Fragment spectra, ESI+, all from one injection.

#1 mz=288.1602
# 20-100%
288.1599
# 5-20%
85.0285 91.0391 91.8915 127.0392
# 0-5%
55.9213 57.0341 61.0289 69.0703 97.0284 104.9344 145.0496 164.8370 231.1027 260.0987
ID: Small ions: 127.0392 C6H7O3+, 97.0284 C5H5O2+, 91.0391 C3H7O3+, 85.0285 C4H5O2+, 69.0703 C5H9+, 61.0289 C2H5O2+. No confident formula. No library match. Retention time: 0.5 min.

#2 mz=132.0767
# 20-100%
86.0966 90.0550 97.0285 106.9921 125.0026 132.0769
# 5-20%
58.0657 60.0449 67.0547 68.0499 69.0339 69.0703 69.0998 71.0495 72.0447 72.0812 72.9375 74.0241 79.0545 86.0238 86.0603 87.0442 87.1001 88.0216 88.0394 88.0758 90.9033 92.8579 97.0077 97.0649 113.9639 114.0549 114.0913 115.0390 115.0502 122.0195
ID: C4H10N3O2+; most likely C4H9N3O2 as [M+H]+. No structure assigned. Retention time: 0.8 min.

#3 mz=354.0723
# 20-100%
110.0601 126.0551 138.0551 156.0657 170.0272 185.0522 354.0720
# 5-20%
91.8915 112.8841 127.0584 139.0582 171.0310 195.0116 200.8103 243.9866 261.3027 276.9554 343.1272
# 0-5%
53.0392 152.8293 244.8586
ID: Tentatively 4'-O-Demethyl pantoprazole sulfide, COc1c(CSc2nc3ccc(OC(F)F)cc3[nH]2)[nH]ccc1=O (C15H13F2N3O3S, [M+H]+). Retention time: 3.1 min.
Ranked candidates for C15H13F2N3O3S [M+H]+: 4'-O-Demethyl pantoprazole sulfide, COc1c(CSc2nc3ccc(OC(F)F)cc3[nH]2)[nH]ccc1=O 0.69 | something else 0.31
Peaks: 53.0392 = C4H5+ | 110.0601 = C6H8NO+ | 126.0551 = C6H8NO2+ | 138.0551 = C7H8NO2+ | 170.0272 = C7H8NO2S+ | 185.0522 = C8H7F2N2O+ | 195.0116 = C9H7O3S+ | 354.0720 = C15H14F2N3O3S+ precursor

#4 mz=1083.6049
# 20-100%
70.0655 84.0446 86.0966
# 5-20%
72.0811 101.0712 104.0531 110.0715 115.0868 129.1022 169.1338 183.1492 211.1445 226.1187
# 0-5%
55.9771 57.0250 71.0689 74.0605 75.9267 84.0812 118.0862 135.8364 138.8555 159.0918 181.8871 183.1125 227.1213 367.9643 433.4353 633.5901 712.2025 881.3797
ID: Small ions: 169.1338 C9H17N2O+, 129.1022 C6H13N2O+, 115.0868 C5H11N2O+, 110.0715 C5H8N3+, 101.0712 C4H9N2O+, 86.0966 C5H12N+, 84.0446 C4H6NO+, 72.0811 C4H10N+, 70.0655 C4H8N+. Commonly read as 86.0966 (leucine or isoleucine immonium), 84.0446 (glutamate or glutamine fragment), 70.0655 (proline immonium), though other structures fit. No confident formula. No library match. Retention time: 3.8 min.

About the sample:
Organism or sample type: Homo sapiens
Mass spectrometer: Q Exactive
Material: human milk
